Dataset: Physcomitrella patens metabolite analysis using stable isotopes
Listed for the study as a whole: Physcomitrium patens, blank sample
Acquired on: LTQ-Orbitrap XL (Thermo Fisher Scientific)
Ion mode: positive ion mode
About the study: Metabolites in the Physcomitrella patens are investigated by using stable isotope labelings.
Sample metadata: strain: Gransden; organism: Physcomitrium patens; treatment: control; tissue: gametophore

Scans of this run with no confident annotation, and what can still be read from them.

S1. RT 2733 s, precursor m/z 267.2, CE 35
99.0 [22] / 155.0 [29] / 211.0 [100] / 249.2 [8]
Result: Tentative composition C12H28O4P+. The call may need more than this one scan.

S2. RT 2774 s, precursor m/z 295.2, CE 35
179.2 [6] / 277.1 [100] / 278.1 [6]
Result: Tentative composition C18H31O3+. The call may need more than this one scan.

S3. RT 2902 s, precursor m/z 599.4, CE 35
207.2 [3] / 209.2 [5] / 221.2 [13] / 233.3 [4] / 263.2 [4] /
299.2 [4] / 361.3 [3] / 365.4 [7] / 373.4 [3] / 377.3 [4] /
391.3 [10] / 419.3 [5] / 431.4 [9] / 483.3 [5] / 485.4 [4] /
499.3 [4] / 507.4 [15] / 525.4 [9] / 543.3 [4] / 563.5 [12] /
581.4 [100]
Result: Tentative composition C40H55O4+. The call may need more than this one scan.

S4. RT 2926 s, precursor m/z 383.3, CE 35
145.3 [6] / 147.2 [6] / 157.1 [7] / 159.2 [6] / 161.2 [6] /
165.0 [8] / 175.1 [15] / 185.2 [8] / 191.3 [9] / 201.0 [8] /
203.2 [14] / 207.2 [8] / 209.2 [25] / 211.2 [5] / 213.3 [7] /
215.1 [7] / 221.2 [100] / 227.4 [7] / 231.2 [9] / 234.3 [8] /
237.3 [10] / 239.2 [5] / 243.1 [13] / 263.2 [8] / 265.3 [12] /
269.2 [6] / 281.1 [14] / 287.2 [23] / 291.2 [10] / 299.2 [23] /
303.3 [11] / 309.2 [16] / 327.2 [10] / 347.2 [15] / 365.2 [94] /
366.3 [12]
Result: Tentative composition C25H35O3+. The call may need more than this one scan.

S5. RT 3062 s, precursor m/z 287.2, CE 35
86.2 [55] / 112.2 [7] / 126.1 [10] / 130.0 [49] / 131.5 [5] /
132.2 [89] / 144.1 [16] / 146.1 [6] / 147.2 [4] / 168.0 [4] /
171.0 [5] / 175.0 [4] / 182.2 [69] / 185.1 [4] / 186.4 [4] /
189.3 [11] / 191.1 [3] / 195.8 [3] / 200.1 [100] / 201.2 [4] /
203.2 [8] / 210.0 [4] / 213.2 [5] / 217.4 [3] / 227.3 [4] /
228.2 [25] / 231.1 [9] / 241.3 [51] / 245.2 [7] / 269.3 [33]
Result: Tentative composition C20H31O+. The call may need more than this one scan.

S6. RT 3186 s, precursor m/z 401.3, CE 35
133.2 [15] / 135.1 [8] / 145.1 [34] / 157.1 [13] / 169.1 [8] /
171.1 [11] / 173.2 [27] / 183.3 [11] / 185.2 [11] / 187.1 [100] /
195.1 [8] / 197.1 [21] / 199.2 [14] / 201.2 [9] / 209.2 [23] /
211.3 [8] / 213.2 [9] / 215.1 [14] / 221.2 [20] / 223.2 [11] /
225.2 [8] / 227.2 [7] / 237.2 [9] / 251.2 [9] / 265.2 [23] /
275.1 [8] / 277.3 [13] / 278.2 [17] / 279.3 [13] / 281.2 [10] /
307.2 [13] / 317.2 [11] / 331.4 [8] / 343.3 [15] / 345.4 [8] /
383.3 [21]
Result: Tentative composition C22H41O6+. The call may need more than this one scan.
